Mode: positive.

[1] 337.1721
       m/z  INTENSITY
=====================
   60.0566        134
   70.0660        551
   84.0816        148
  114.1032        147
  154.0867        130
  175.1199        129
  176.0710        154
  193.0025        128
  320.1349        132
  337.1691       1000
Neutral losses: C6H10O5 to 175.1199. By mass alone: 154.0867 C8H12NO2+, 114.1032 C5H12N3+, 84.0816 C5H10N+. Possible markers: 84.0816 (lysine or pipecolate immonium). Retention time: 0.8 min.

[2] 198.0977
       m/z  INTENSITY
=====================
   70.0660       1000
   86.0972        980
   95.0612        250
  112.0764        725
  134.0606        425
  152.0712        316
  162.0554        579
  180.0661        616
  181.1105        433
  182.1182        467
Ion formula probably C6H16NO6+. Retention time: 0.8 min.

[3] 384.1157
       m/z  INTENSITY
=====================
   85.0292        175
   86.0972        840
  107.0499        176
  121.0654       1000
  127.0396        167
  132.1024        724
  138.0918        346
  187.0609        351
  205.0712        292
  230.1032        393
Ion formula probably C14H18N5O8+. The call may need more than this one scan. Retention time: 0.9 min.
Chance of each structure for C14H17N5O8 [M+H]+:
S-N6-succinyladenosine, O=C(O)CC(Nc1ncnc2c1ncn2C1OC(CO)C(O)C1O)C(=O)O (47%)
none of these (53%)
Fragment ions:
85.0292 = C4H5O2+
86.0972 = C5H12N+
107.0499 = C7H7O+
121.0654 = C8H9O+
127.0396 = C6H7O3+
132.1024 = C6H14NO2+
138.0918 = C8H12NO+
187.0609 = C8H11O5+
205.0712 = C8H13O6+
230.1032 = C10H16NO5+

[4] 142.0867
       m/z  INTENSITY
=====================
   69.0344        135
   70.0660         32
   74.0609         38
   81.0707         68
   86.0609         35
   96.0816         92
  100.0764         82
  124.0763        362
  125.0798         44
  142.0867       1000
Ion C7H12NO2+, likely [M+H]+ of C7H11NO2; structure open. Retention time: 1.3 min.
Fragment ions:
69.0344 = C4H5O+ (loss of C3H7NO)
70.0660 = C4H8N+ (loss of C3H4O2)
74.0609 = C3H8NO+ (loss of C4H4O)
81.0707 = C6H9+ (loss of CH3NO2)
86.0609 = C4H8NO+ (loss of C3H4O)
96.0816 = C6H10N+ (loss of CH2O2)
100.0764 = C5H10NO+ (loss of C2H2O)
124.0763 = C7H10NO+ (loss of H2O)
142.0867 = C7H12NO2+ (precursor)

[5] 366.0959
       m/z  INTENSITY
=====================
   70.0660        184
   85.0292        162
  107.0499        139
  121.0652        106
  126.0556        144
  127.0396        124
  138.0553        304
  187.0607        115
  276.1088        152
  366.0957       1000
By mass alone: 138.0553 C7H8NO2+, 127.0396 C6H7O3+, 126.0556 C6H8NO2+, 121.0652 C8H9O+, 107.0499 C7H7O+, 85.0292 C4H5O2+, 70.0660 C4H8N+. Possible markers: 70.0660 (proline immonium). Retention time: 1.1 min.

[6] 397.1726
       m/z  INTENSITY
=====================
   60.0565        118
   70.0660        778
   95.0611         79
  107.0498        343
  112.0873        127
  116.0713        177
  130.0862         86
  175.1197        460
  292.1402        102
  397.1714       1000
By mass alone: 116.0713 C5H10NO2+, 112.0873 C5H10N3+, 107.0498 C7H7O+, 95.0611 C5H7N2+. Retention time: 1.5 min.

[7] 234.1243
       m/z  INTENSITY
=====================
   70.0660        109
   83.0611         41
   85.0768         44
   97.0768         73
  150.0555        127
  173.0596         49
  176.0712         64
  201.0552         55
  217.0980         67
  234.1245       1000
Ion formula probably C12H16N3O2+. Retention time: 1.3 min.
Fragment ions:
70.0660 = C4H8N+
83.0611 = C4H7N2+
85.0768 = C4H9N2+
97.0768 = C5H9N2+
150.0555 = C8H8NO2+ (loss of C4H8N2)
176.0712 = C10H10NO2+ (loss of C2H6N2)
217.0980 = C12H13N2O2+ (loss of NH3)
234.1245 = C12H16N3O2+ (precursor)

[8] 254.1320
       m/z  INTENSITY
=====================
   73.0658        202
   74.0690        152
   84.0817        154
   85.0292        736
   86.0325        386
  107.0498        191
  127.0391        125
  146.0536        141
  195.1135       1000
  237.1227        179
Neutral losses: C6H12O6 to 74.0690. By mass alone: 107.0498 C7H7O+, 84.0817 C5H10N+. Possible markers: 84.0817 (lysine or pipecolate immonium). Retention time: 0.9 min.

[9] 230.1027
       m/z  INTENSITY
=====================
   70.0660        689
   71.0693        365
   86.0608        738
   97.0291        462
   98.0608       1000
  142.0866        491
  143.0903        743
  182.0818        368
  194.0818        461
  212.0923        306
Ion formula probably C10H16NO5+. Retention time: 0.9 min.
Fragment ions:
70.0660 = C4H8N+
86.0608 = C4H8NO+
97.0291 = C5H5O2+
98.0608 = C5H8NO+
142.0866 = C7H12NO2+ (loss of C3H4O3)
182.0818 = C9H12NO3+ (loss of CH4O2)
194.0818 = C10H12NO3+ (loss of 2 H2O)
212.0923 = C10H14NO4+ (loss of H2O)

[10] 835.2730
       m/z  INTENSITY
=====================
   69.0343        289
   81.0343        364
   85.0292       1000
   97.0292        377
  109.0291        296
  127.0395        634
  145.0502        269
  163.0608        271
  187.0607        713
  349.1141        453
Ion formula probably C32H51O25+. Retention time: 0.5 min.
Chance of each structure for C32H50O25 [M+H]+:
CC(=O)OC1C(CO)OC(OCC2OC(OC3C(O)C(CO)OC(O)C3OC(C)=O)C(OC(C)=O)C(OC3OC(CO)C(OC(C)=O)C(O)C3O)C2O)C(O)C1O (20%)
CC(=O)OC1C(CO)OC(OCC2OC(OCC3OC(O)C(O)C(OC(C)=O)C3O)C(OC(C)=O)C(OC3OC(CO)C(OC(C)=O)C(O)C3O)C2O)C(O)C1O (11%)
none of these (69%)
Fragment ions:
69.0343 = C4H5O+
81.0343 = C5H5O+
85.0292 = C4H5O2+
97.0292 = C5H5O2+
109.0291 = C6H5O2+
127.0395 = C6H7O3+
145.0502 = C6H9O4+
163.0608 = C6H11O5+
187.0607 = C8H11O5+
349.1141 = C14H21O10+

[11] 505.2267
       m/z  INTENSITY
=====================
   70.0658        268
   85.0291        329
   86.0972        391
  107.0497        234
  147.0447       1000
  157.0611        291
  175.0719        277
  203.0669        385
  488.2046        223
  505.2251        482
Ion C19H33N6O10+, likely [M+H]+ of C19H32N6O10; structure open. A better scan would help confirm this. Retention time: 1.4 min.
Fragment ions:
70.0658 = C4H8N+
85.0291 = C4H5O2+
86.0972 = C5H12N+
107.0497 = C7H7O+
147.0447 = C9H7O2+
157.0611 = C6H9N2O3+
175.0719 = C6H11N2O4+
203.0669 = C7H11N2O5+
505.2251 = C19H33N6O10+ (precursor)

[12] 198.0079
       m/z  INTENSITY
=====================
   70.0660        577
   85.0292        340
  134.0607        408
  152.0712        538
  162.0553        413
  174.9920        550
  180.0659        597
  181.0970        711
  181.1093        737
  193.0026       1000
Not annotated. Retention time: 0.9 min.

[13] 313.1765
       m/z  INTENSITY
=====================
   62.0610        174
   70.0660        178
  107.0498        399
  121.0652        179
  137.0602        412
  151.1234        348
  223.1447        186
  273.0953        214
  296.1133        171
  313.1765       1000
Ion formula probably C15H25N2O5+. Retention time: 0.9 min.
Fragment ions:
62.0610 = C2H8NO+
70.0660 = C4H8N+
107.0498 = C7H7O+
121.0652 = C8H9O+
137.0602 = C8H9O2+
151.1234 = C9H15N2+
223.1447 = C12H19N2O2+ (loss of C3H6O3)
313.1765 = C15H25N2O5+ (precursor)

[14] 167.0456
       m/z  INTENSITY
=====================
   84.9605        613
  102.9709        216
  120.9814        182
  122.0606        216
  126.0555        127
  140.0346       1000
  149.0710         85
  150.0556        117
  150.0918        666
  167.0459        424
The ion is C7H7N2O3+. A better scan would help confirm this. Some main peaks are unassigned, so the spectrum may be mixed. Retention time: 1.3 min.

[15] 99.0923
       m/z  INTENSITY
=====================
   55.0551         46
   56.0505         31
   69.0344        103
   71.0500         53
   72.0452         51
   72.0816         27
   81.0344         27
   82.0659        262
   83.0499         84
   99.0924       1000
Neutral losses: NH3 to 82.0659, HCN to 72.0816. By mass alone: 82.0659 C5H8N+. Retention time: 0.8 min.

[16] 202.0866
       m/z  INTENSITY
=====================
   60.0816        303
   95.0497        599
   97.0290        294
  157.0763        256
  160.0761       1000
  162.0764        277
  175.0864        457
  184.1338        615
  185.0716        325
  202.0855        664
Neutral losses: C2H2O to 160.0761. By mass alone: 160.0761 C10H10NO+, 97.0290 C5H5O2+, 95.0497 C6H7O+. Retention time: 0.1 min.

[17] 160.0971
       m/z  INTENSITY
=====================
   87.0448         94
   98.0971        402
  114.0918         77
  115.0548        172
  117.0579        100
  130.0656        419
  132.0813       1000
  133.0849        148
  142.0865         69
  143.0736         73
Ion formula probably C7H14NO3+. May be an in-source fragment. Retention time: 1.0 min.

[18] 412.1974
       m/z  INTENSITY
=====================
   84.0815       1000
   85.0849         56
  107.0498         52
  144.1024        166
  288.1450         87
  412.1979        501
Ion C20H30NO8+, likely [M+H]+ of C20H29NO8; structure open. Retention time: 1.3 min.
Fragment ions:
84.0815 = C5H10N+
107.0498 = C7H7O+
144.1024 = C7H14NO2+
288.1450 = C13H22NO6+
412.1979 = C20H30NO8+ (precursor)

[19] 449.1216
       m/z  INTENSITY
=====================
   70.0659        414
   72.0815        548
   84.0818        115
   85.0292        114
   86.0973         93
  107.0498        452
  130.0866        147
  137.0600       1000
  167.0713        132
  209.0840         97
By mass alone: 167.0713 C9H11O3+, 130.0866 C6H12NO2+, 107.0498 C7H7O+, 86.0973 C5H12N+, 85.0292 C4H5O2+, 72.0815 C4H10N+, 70.0659 C4H8N+. Possible markers: 70.0659 (proline immonium). Retention time: 1.5 min.

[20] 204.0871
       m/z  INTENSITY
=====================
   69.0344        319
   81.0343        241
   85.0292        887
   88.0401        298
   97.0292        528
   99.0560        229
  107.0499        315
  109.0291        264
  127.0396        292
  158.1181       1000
The ion is C8H14NO5+. Retention time: 1.0 min.
Chance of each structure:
N#CCC1OC(CO)C(O)C(O)C1O as [M+H]+ (19%)
N-Acetyl-glucopyranosylamine, CC(=O)NC1OC(CO)C(O)C(O)C1O as [M+H-H2O]+ (6%)
none of these (75%)
Fragment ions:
69.0344 = C4H5O+
81.0343 = C5H5O+
85.0292 = C4H5O2+
88.0401 = C3H6NO2+
97.0292 = C5H5O2+
107.0499 = C7H7O+ (loss of CH7NO4)
109.0291 = C6H5O2+ (loss of C2H9NO3)
127.0396 = C6H7O3+ (loss of C2H7NO2)

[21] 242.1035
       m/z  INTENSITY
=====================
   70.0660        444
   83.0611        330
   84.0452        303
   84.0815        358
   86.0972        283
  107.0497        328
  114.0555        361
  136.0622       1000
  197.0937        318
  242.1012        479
Ion formula probably C11H16NO5+. This ion alone may not settle the call. Retention time: 1.5 min.
Fragment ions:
70.0660 = C4H8N+
84.0452 = C4H6NO+
84.0815 = C5H10N+
86.0972 = C5H12N+
107.0497 = C7H7O+
114.0555 = C5H8NO2+
242.1012 = C11H16NO5+ (precursor)

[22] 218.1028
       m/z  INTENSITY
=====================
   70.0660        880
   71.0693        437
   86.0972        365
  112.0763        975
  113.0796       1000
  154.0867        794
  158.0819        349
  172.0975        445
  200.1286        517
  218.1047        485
Ion C9H16NO5+, likely [M+H]+ of C9H15NO5; structure open. Retention time: 0.7 min.
Fragment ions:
70.0660 = C4H8N+
86.0972 = C5H12N+
112.0763 = C6H10NO+
154.0867 = C8H12NO2+ (loss of CH2O2 + H2O)
158.0819 = C7H12NO3+ (loss of C2H4O2)
172.0975 = C8H14NO3+ (loss of CH2O2)
218.1047 = C9H16NO5+ (precursor)

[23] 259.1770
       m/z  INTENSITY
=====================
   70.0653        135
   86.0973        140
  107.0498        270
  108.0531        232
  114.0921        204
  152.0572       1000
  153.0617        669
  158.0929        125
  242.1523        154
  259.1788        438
Neutral losses: NH3 to 242.1523. By mass alone: 158.0929 C6H12N3O2+, 114.0921 C6H12NO+, 107.0498 C7H7O+, 86.0973 C5H12N+, 70.0653 C4H8N+. Retention time: 1.6 min.

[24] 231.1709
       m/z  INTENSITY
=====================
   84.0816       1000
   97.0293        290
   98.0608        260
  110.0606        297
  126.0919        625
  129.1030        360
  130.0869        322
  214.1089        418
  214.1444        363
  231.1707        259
Ion C11H23N2O3+, likely [M+H]+ of C11H22N2O3; structure open. Retention time: 1.3 min.
Fragment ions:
84.0816 = C5H10N+
97.0293 = C5H5O2+
98.0608 = C5H8NO+
110.0606 = C6H8NO+
126.0919 = C7H12NO+
129.1030 = C6H13N2O+
130.0869 = C6H12NO2+
214.1444 = C11H20NO3+ (loss of NH3)
231.1707 = C11H23N2O3+ (precursor)

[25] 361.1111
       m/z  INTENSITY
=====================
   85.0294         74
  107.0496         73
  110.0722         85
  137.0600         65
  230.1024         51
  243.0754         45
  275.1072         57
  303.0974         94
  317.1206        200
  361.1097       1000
By mass alone: 110.0722 C5H8N3+, 107.0496 C7H7O+. Possible markers: 110.0722 (histidine immonium). Retention time: 1.5 min.

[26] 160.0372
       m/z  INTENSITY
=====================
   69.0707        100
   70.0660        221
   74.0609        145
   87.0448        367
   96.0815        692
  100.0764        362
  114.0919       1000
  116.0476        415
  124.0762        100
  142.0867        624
The ion is C7H7NNaO2+. This ion alone may not settle the call. Some main peaks are unassigned, so the spectrum may be mixed. Retention time: 0.7 min.

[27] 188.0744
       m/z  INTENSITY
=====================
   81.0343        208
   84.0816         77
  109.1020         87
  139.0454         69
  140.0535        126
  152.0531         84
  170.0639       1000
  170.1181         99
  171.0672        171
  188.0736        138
Ion formula probably C8H14NO2S+. The call may need more than this one scan. Retention time: 1.5 min.
Fragment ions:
81.0343 = C5H5O+
84.0816 = C5H10N+
109.1020 = C8H13+ (loss of HNO2S)
140.0535 = C7H10NS+ (loss of CH4O2)
152.0531 = C8H10NS+ (loss of 2 H2O)
170.0639 = C8H12NOS+ (loss of H2O)
188.0736 = C8H14NO2S+ (precursor)

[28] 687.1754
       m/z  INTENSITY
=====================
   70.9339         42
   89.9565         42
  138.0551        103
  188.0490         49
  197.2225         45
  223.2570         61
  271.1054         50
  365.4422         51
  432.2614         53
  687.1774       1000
The ion is C24H40KO20+. This ion alone may not settle the call. Retention time: 0.4 min.

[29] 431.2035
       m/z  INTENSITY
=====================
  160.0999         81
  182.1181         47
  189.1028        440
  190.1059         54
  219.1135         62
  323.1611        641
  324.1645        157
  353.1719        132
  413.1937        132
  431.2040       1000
Ion formula probably C19H31N2O9+. Retention time: 1.3 min.
Fragment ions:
160.0999 = C10H12N2+•
182.1181 = C10H16NO2+
189.1028 = C11H13N2O+
219.1135 = C12H15N2O2+
323.1611 = C16H23N2O5+
353.1719 = C17H25N2O6+ (loss of C2H6O3)
413.1937 = C19H29N2O8+ (loss of H2O)
431.2040 = C19H31N2O9+ (precursor)

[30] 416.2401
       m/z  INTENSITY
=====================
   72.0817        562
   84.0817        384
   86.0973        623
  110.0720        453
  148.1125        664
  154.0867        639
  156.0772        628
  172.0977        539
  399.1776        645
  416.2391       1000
By mass alone: 172.0977 C8H14NO3+, 156.0772 C6H10N3O2+, 154.0867 C8H12NO2+, 148.1125 C10H14N+, 110.0720 C5H8N3+, 86.0973 C5H12N+, 84.0817 C5H10N+. Possible markers: 110.0720 (histidine immonium), 86.0973 (leucine or isoleucine immonium), 84.0817 (lysine or pipecolate immonium). Retention time: 1.5 min.

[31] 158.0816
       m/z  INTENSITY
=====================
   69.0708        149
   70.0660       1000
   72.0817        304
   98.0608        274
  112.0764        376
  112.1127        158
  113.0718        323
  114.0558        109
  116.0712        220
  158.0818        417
Ion C7H12NO3+, likely [M+H]+ of C7H11NO3; structure open. Retention time: 1.1 min.
Fragment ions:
69.0708 = C5H9+ (loss of C2H3NO3)
70.0660 = C4H8N+ (loss of C3H4O3)
72.0817 = C4H10N+ (loss of C3H2O3)
98.0608 = C5H8NO+ (loss of C2H4O2)
112.0764 = C6H10NO+ (loss of CH2O2)
114.0558 = C5H8NO2+ (loss of C2H4O)
116.0712 = C5H10NO2+ (loss of C2H2O)
158.0818 = C7H12NO3+ (precursor)

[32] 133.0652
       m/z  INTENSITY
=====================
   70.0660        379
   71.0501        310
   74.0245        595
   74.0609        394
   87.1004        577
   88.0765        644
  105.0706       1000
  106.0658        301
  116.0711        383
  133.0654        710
Neutral losses: CO to 105.0706. By mass alone: 105.0706 C8H9+. Retention time: 1.5 min.

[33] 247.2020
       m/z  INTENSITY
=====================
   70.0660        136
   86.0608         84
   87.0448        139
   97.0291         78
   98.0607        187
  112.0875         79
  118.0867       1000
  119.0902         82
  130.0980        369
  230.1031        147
Ion formula probably C12H27N2O3+. Retention time: 0.7 min.
Fragment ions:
70.0660 = C4H8N+
86.0608 = C4H8NO+
87.0448 = C4H7O2+
97.0291 = C5H5O2+
98.0607 = C5H8NO+
118.0867 = C5H12NO2+

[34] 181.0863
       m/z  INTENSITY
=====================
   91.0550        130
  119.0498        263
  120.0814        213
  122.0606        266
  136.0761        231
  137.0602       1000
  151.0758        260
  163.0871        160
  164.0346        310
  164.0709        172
Neutral losses: CH2O to 151.0758. By mass alone: 136.0761 C8H10NO+, 122.0606 C7H8NO+, 120.0814 C8H10N+, 91.0550 C7H7+. Possible markers: 136.0761 (tyrosine immonium), 120.0814 (phenylalanine immonium). Retention time: 1.5 min.

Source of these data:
Species: Cyrtopodium glutiniferum
Instrument: Q Exactive Plus
Study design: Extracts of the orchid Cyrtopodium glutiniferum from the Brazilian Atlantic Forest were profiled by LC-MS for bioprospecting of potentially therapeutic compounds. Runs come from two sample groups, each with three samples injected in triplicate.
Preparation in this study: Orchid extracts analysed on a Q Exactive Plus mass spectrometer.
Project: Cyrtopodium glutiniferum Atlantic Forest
